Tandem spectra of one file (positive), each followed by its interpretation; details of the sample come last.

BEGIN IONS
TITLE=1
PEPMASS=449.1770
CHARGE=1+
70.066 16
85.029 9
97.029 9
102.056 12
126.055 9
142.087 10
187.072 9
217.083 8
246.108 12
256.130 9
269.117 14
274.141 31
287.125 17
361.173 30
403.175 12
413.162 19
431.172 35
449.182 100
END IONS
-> Neutral losses: CH2O2 to 403.175, C6H10O5 to 287.125. Fragments with one fitting formula: 142.087 C7H12NO2+, 126.055 C6H8NO2+, 102.056 C4H8NO2+, 97.029 C5H5O2+, 85.029 C4H5O2+. RT = 2.4 min

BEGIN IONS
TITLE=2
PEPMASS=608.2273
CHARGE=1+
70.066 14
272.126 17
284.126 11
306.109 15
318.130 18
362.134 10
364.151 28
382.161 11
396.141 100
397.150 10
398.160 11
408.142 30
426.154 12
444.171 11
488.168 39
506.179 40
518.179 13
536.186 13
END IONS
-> Candidate ion formulas, none certain: C28H38N3O10S+ 0.12. RT = 2.4 min

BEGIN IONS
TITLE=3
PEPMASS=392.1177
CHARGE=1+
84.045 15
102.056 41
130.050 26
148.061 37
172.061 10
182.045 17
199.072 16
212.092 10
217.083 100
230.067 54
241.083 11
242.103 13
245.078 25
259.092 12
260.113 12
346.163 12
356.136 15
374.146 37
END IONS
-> Neutral losses: C6H10O5 to 230.067. Fragments with one fitting formula: 148.061 C5H10NO4+, 130.050 C5H8NO3+, 102.056 C4H8NO2+, 84.045 C4H6NO+. RT = 2.4 min

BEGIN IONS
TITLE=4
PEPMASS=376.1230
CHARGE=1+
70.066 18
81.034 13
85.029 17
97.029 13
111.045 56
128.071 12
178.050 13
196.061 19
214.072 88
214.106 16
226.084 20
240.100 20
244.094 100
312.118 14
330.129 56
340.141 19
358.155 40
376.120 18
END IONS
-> Neutral losses: C6H10O5 to 214.072, C6H12O6 to 196.061. Fragments with one fitting formula: 128.071 C6H10NO2+, 111.045 C6H7O2+, 97.029 C5H5O2+, 85.029 C4H5O2+, 81.034 C5H5O+, 70.066 C4H8N+. RT = 2.4 min

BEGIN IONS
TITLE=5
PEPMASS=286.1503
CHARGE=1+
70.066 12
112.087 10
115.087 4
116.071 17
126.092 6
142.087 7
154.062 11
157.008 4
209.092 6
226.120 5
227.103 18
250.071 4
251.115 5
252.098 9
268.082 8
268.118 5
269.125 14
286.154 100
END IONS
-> C11H20N5O4+; most likely C11H19N5O4 as [M+H]+. No structure assigned. RT = 2.5 min.
Peak formulas, by exact mass: 286.154 = C11H20N5O4+ (precursor) | 269.125 = C11H17N4O4+ | 268.118 = C11H16N4O4+• | 251.115 = C11H15N4O3+ | 227.103 = C10H15N2O4+ | 226.120 = C10H16N3O3+ | 209.092 = C10H13N2O3+ | 154.062 = C6H8N3O2+ | 142.087 = C7H12NO2+ | 126.092 = C7H12NO+ | 116.071 = C5H10NO2+ | 115.087 = C5H11N2O+ | 112.087 = C5H10N3+ | 70.066 = C4H8N+
Ranked candidates for C11H19N5O4 [M+H]+: 0.16 NC(N)=NCCCC(NC(=O)C1CCC(=O)N1)C(=O)O | 0.84 none of these

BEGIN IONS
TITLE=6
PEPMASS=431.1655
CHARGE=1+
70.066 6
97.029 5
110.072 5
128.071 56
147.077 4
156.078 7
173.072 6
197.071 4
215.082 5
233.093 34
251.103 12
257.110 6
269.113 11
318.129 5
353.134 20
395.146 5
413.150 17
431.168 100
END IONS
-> Neutral losses: C6H10O5 to 269.113, C6H12O6 to 251.103. Fragments with one fitting formula: 156.078 C6H10N3O2+, 147.077 C5H11N2O3+, 128.071 C6H10NO2+, 110.072 C5H8N3+, 97.029 C5H5O2+, 70.066 C4H8N+. RT = 2.5 min

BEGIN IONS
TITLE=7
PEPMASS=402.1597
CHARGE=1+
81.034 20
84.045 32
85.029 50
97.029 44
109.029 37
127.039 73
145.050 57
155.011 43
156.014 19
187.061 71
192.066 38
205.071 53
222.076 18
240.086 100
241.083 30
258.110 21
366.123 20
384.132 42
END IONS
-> The ion is C14H28NO12+. RT = 2.5 min.
Peak formulas, by exact mass: 258.110 = C12H18O6+• | 205.071 = C8H13O6+ | 192.066 = C10H10NO3+ | 187.061 = C8H11O5+ | 145.050 = C6H9O4+ | 127.039 = C6H7O3+ | 109.029 = C6H5O2+ | 97.029 = C5H5O2+ | 85.029 = C4H5O2+ | 81.034 = C5H5O+

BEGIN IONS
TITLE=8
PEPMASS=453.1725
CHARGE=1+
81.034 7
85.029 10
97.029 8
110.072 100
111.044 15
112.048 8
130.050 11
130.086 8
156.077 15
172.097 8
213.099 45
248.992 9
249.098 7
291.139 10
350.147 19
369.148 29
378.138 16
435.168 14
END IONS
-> C18H25N6O8+; most likely C18H24N6O8 as [M+H]+. No structure assigned. RT = 2.5 min.
Peak formulas, by exact mass: 350.147 = C15H20N5O5+ | 249.098 = C10H17O7+ | 172.097 = C8H14NO3+ | 156.077 = C6H10N3O2+ | 130.086 = C6H12NO2+ | 130.050 = C5H8NO3+ | 111.044 = C6H7O2+ | 110.072 = C5H8N3+ | 97.029 = C5H5O2+ | 85.029 = C4H5O2+ | 81.034 = C5H5O+

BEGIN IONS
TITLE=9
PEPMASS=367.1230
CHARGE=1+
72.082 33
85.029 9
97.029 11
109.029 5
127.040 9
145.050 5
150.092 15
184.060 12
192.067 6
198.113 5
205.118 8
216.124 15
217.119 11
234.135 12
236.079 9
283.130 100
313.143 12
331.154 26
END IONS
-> Fragments with one fitting formula: 150.092 C9H12NO+, 145.050 C6H9O4+, 127.040 C6H7O3+, 109.029 C6H5O2+, 97.029 C5H5O2+, 85.029 C4H5O2+, 72.082 C4H10N+. RT = 2.5 min

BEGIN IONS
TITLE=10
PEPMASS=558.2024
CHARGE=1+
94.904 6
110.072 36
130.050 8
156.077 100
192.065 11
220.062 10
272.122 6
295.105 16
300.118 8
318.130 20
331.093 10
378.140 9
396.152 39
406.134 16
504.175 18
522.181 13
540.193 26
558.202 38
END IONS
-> Neutral losses: 3 H2O to 504.175, C6H10O5 to 396.152. Fragments with one fitting formula: 156.077 C6H10N3O2+, 130.050 C5H8NO3+, 110.072 C5H8N3+. Candidate ion formulas, none certain: C26H30ClFN7O4+ 0.50; C25H30FN7O5P+ 0.50. RT = 2.5 min

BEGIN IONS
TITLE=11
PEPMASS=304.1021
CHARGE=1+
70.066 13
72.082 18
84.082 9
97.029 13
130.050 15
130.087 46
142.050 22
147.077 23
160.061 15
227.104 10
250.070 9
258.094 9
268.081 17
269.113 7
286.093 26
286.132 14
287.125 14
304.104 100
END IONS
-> Best ion formula, uncertain: C12H18NO8+. Another ion of the same compound would help confirm this. RT = 2.5 min.
Peak formulas, by exact mass: 304.104 = C12H18NO8+ (precursor) | 286.093 = C12H16NO7+ | 160.061 = C6H10NO4+ | 142.050 = C6H8NO3+ | 130.087 = C6H12NO2+ | 130.050 = C5H8NO3+ | 97.029 = C5H5O2+ | 84.082 = C5H10N+ | 72.082 = C4H10N+ | 70.066 = C4H8N+

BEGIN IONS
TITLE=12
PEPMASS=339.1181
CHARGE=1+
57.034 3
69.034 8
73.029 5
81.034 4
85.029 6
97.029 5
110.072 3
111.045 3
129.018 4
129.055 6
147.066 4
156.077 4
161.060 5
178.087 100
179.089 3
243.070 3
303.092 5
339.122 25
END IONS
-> Candidate ion formulas, none certain: C15H19N2O7+ 0.89. If right, neutral C15H18N2O7, [M+H]+. Under C15H19N2O7+: assigned ions: 178.087 C10H12NO2+, 161.060 C10H9O2+, 129.055 C6H9O3+, 97.029 C5H5O2+, 85.029 C4H5O2+, 73.029 C3H5O2+, 69.034 C4H5O+. RT = 2.5 min

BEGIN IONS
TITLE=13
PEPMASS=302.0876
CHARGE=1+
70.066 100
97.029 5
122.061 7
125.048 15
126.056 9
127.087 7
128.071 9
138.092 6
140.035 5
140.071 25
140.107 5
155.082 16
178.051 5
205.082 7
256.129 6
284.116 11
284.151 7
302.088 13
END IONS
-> C12H16NO8+; most likely C12H15NO8 as [M+H]+. No structure assigned. RT = 2.5 min.
Peak formulas, by exact mass: 302.088 = C12H16NO8+ (precursor) | 178.051 = C9H8NO3+ | 140.107 = C8H14NO+ | 140.071 = C7H10NO2+ | 140.035 = C6H6NO3+ | 138.092 = C8H12NO+ | 128.071 = C6H10NO2+ | 126.056 = C6H8NO2+ | 125.048 = C6H7NO2+• | 122.061 = C7H8NO+ | 97.029 = C5H5O2+ | 70.066 = C4H8N+

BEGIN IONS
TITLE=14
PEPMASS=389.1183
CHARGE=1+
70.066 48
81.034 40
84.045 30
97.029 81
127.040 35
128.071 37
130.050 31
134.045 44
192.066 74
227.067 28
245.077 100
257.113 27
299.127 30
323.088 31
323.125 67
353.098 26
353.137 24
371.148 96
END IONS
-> Neutral losses: 2 H2O to 353.098, C6H10O5 to 227.067. Fragments with one fitting formula: 130.050 C5H8NO3+, 128.071 C6H10NO2+, 127.040 C6H7O3+, 97.029 C5H5O2+, 84.045 C4H6NO+, 81.034 C5H5O+, 70.066 C4H8N+. RT = 2.5 min

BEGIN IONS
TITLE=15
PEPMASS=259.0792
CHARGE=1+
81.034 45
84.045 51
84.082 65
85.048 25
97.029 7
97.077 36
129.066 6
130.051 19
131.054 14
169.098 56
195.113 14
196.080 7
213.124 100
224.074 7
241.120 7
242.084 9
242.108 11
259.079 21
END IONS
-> Fragments with one fitting formula: 130.051 C5H8NO3+, 129.066 C5H9N2O2+, 97.077 C5H9N2+, 97.029 C5H5O2+, 84.082 C5H10N+, 84.045 C4H6NO+, 81.034 C5H5O+. RT = 2.5 min

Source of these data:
Source given for the study: cereal vinegar sediment (food)
Acquired on: Q Exactive HF-X
Extract: 80% methanol
Method: positive mode, HSS T3, Q Exactive HF-X
Material: cereal vinegar sediment
Study: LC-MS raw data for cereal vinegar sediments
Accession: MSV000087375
